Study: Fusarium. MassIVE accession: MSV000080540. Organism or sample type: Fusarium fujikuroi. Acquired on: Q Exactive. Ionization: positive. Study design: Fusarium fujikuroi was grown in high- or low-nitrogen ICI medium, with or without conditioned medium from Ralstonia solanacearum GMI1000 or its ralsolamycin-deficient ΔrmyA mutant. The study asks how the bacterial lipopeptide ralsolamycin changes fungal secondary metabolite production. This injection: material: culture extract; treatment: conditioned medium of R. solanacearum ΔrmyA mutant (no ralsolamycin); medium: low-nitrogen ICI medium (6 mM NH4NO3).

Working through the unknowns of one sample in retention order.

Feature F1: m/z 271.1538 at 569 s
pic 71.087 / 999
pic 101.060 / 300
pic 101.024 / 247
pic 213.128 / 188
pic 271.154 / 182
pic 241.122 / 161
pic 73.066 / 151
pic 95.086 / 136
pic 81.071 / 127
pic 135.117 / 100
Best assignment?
Tentative composition C14H23O5+. (p = 0.88).
Assigned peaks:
- m/z 271.154 C14H23O5+ (precursor)
- m/z 135.117 C10H15+
- m/z 101.060 C5H9O2+
- m/z 101.024 C4H5O3+
- m/z 95.086 C7H11+
- m/z 81.071 C6H9+
- m/z 73.066 C4H9O+
- m/z 71.087 C5H11+

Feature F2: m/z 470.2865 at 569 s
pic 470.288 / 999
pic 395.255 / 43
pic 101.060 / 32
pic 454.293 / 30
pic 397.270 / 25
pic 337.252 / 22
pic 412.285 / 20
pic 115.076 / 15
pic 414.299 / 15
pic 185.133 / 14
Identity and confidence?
C26H41NNaO5+; most likely C26H41NO5 as [M+Na]+. No structure assigned. Class: Steroids and steroid derivatives. This scan alone may not settle the call. (p = 0.87).
Assigned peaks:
- m/z 470.288 C26H41NNaO5+ (precursor)
- m/z 414.299 C24H41NNaO3+ (C2O2 lost)
- m/z 185.133 C14H17+
- m/z 115.076 C6H11O2+
- m/z 101.060 C5H9O2+

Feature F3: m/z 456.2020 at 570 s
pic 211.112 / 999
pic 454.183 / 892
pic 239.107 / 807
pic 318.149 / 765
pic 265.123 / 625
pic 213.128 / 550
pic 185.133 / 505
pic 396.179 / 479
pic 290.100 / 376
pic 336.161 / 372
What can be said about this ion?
C25H30NO7+; most likely C25H29NO7 as [M+H]+. No structure assigned. (p = 0.78).
Assigned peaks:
- m/z 336.161 C21H22NO3+
- m/z 318.149 C21H20NO2+
- m/z 265.123 C18H17O2+
- m/z 239.107 C16H15O2+
- m/z 213.128 C15H17O+
- m/z 211.112 C15H15O+
- m/z 185.133 C14H17+

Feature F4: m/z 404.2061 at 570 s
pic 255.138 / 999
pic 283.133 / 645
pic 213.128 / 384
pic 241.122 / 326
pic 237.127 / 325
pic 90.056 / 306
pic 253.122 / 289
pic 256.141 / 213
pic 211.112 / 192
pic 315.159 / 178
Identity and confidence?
C22H30NO6+; most likely C22H29NO6 as [M+H]+. No structure assigned. (p = 0.85).
Assigned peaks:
- m/z 315.159 C19H23O4+ (C3H7NO2 lost)
- m/z 283.133 C18H19O3+
- m/z 255.138 C17H19O2+
- m/z 253.122 C17H17O2+
- m/z 241.122 C16H17O2+
- m/z 237.127 C17H17O+
- m/z 213.128 C15H17O+
- m/z 211.112 C15H15O+
- m/z 90.056 C3H8NO2+

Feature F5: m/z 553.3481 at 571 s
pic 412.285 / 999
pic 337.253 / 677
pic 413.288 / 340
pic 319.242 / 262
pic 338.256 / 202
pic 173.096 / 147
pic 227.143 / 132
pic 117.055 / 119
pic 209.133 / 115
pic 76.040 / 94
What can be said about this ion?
Tentative composition C29H49N2O8+. (p = 0.56).
Assigned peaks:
- m/z 412.285 C26H38NO3+
- m/z 227.143 C16H19O+
- m/z 209.133 C16H17+
- m/z 173.096 C12H13O+
- m/z 117.055 C5H9O3+
- m/z 76.040 C2H6NO2+

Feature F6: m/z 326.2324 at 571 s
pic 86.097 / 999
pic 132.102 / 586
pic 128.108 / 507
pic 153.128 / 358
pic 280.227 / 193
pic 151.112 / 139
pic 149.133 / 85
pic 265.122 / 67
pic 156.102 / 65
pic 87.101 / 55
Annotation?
Likely N-<9,10-dihydrojasmonoyl>-(S)-isoleucine, CCCCCC1C(=O)CCC1CC(=O)NC(C(=O)O)C(C)CC or a close isomer (C18H31NO4, [M+H]+). Class: Carboxylic acids and derivatives. (p = 0.71).
Candidates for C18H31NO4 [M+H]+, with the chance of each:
- N-<9,10-dihydrojasmonoyl>-(S)-isoleucine, CCCCCC1C(=O)CCC1CC(=O)NC(C(=O)O)C(C)CC, p=0.71
- not listed, p=0.29
Assigned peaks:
- m/z 280.227 C17H30NO2+ (CH2O2 lost)
- m/z 156.102 C8H14NO2+
- m/z 153.128 C10H17O+
- m/z 151.112 C10H15O+
- m/z 149.133 C11H17+
- m/z 132.102 C6H14NO2+
- m/z 128.108 C7H14NO+
- m/z 86.097 C5H12N+

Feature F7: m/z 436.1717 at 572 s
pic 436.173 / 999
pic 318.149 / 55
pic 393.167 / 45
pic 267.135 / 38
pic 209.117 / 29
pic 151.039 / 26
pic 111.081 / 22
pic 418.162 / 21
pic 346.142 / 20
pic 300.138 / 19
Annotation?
C23H27NNaO6+; most likely C23H27NO6 as [M+Na]+. No structure assigned. Another ion of the same compound would help confirm this. (p = 0.84).
Assigned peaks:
- m/z 436.173 C23H27NNaO6+ (precursor)
- m/z 393.167 C22H26NaO5+ (HNCO lost)
- m/z 346.142 C20H21NNaO3+ (C3H6O3 lost)
- m/z 318.149 C21H20NO2+
- m/z 300.138 C19H19NNaO+
- m/z 151.039 C8H7O3+
- m/z 111.081 C7H11O+

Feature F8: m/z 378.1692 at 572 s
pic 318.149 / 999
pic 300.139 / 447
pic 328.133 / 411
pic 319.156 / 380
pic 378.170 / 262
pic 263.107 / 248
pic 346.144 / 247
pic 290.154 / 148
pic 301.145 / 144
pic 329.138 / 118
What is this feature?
Tentative composition C23H24NO4+. (p = 0.59).
Assigned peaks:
- m/z 378.170 C23H24NO4+ (precursor)
- m/z 346.144 C22H20NO3+ (CH4O lost)
- m/z 328.133 C22H18NO2+ (CH6O2 lost)
- m/z 318.149 C21H20NO2+ (C2H4O2 lost)
- m/z 301.145 C18H21O4+ (C5H3N lost)
- m/z 300.139 C21H18NO+ (C2H6O3 lost)
- m/z 290.154 C20H20NO+ (C3H4O3 lost)
- m/z 263.107 C18H15O2+

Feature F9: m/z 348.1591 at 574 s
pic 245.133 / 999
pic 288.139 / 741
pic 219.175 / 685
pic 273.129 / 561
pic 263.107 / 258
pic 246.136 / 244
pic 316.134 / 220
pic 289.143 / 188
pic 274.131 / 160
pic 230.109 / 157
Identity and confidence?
Precursor loses CH4O to 316.134, C2H4O2 to 288.139, C2H5NO2 to 273.129.

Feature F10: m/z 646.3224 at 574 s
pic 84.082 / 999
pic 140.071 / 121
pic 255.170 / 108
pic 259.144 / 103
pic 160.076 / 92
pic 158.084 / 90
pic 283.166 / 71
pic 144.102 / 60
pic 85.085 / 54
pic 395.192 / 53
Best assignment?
C35H44N5O7+; most likely C35H43N5O7 as [M+H]+. No structure assigned. (p = 0.86).
Candidates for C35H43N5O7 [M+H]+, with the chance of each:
- apicidin F, COn1cc(CC2N=C(O)C(CCCCCC(=O)O)N=C(O)C3CCCCN3C(=O)C(Cc3ccccc3)N=C2O)c2ccccc21, p=0.14
- not listed, p=0.86
Assigned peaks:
- m/z 283.166 C14H23N2O4+
- m/z 259.144 C15H19N2O2+
- m/z 160.076 C10H10NO+
- m/z 144.102 C7H14NO2+
- m/z 140.071 C7H10NO2+
- m/z 84.082 C5H10N+

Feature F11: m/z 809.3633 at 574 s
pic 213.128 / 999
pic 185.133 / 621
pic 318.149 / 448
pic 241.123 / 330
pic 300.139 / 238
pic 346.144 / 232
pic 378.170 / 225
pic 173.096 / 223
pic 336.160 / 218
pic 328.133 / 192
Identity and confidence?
Not annotated.

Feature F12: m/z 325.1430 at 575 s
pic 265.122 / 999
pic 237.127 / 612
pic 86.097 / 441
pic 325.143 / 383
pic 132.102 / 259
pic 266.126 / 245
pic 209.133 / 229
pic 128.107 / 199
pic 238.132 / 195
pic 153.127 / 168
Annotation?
Ranked ion formulas (unconfirmed): C12H25N2O6S+ (score 0.11, explains 90%). Precursor loses C2H4O2 to 265.122. Low-mass fragments fit 132.102 C6H14NO2+, 128.107 C7H14NO+, 86.097 C5H12N+. Often a marker: 86.097 (leucine or isoleucine immonium); isomers are possible.

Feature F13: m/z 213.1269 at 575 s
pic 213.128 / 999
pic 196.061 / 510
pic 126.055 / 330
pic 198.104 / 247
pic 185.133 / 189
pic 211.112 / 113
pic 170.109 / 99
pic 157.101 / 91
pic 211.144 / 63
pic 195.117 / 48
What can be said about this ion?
Tentative composition C15H17O+.

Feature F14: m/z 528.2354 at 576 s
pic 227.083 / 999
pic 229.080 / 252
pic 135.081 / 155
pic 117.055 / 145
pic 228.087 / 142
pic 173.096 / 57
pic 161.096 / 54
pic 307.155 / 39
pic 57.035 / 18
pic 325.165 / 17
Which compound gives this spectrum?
Tentative composition C26H39ClNO8+. (p = 0.81).
Assigned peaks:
- m/z 227.083 C12H16ClO2+
- m/z 173.096 C12H13O+
- m/z 161.096 C11H13O+
- m/z 135.081 C9H11O+
- m/z 117.055 C5H9O3+

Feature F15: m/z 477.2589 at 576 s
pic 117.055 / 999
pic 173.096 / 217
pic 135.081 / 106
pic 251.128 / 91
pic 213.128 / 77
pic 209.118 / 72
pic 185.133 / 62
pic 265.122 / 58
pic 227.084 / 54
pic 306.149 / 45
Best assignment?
Low-mass fragments fit 135.081 C9H11O+, 117.055 C5H9O3+.
